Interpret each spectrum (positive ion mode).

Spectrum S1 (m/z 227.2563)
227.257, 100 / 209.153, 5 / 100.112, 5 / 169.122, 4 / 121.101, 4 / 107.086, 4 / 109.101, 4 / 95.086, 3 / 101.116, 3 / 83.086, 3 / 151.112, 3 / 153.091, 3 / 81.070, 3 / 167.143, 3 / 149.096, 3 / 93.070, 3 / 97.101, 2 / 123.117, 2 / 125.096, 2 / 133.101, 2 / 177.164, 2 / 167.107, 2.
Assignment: The ion is C15H32N+. The selected precursor is its M+1 isotope peak. Eluted at 8.6 min.

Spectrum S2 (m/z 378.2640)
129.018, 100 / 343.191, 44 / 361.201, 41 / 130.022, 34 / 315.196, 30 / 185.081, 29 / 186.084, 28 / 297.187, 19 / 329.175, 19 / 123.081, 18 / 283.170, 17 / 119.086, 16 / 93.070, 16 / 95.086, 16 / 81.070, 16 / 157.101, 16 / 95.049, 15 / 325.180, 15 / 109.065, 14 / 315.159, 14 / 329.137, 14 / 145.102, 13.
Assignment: Tentative composition C22H36NO4+. Eluted at 9.4 min.
Peak assignments: m/z 315.196 C20H27O3+ (loss of C2H9NO); m/z 283.170 C19H23O2+ (loss of C3H13NO2); m/z 185.081 C9H13O4+; m/z 157.101 C12H13+; m/z 145.102 C11H13+; m/z 129.018 C5H5O4+; m/z 123.081 C8H11O+; m/z 119.086 C9H11+; m/z 109.065 C7H9O+; m/z 95.086 C7H11+; m/z 95.049 C6H7O+; m/z 93.070 C7H9+; m/z 81.070 C6H9+

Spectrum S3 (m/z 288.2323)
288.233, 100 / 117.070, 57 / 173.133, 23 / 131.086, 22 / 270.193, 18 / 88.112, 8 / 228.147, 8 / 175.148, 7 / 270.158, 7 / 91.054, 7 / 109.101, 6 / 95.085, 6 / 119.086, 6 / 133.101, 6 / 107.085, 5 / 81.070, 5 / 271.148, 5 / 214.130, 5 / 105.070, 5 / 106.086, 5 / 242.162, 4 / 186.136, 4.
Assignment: C19H30NO+; most likely C19H29NO as [M+H]+. No structure assigned. Eluted at 10.3 min.
Peak assignments: m/z 288.233 C19H30NO+ precursor; m/z 175.148 C13H19+; m/z 173.133 C13H17+; m/z 133.101 C10H13+; m/z 131.086 C10H11+; m/z 119.086 C9H11+; m/z 117.070 C9H9+; m/z 109.101 C8H13+; m/z 107.085 C8H11+; m/z 105.070 C8H9+; m/z 95.085 C7H11+; m/z 91.054 C7H7+; m/z 88.112 C5H14N+; m/z 81.070 C6H9+

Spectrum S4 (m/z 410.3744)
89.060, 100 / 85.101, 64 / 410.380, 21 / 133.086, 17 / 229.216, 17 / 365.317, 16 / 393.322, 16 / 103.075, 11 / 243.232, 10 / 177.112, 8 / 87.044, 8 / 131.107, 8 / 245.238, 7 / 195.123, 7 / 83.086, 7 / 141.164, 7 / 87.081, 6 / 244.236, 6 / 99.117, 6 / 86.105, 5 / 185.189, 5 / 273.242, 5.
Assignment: Mass differences fit C2H7N to 365.317. Small ions: 141.164 C10H21+, 133.086 C6H13O3+, 131.107 C7H15O2+, 103.075 C5H11O2+, 99.117 C7H15+, 89.060 C4H9O2+, 87.081 C5H11O+, 87.044 C4H7O2+, 85.101 C6H13+, 83.086 C6H11+. Eluted at 10.9 min.

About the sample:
Source given for the study: environmental samples
Instrument: Q Exactive
Study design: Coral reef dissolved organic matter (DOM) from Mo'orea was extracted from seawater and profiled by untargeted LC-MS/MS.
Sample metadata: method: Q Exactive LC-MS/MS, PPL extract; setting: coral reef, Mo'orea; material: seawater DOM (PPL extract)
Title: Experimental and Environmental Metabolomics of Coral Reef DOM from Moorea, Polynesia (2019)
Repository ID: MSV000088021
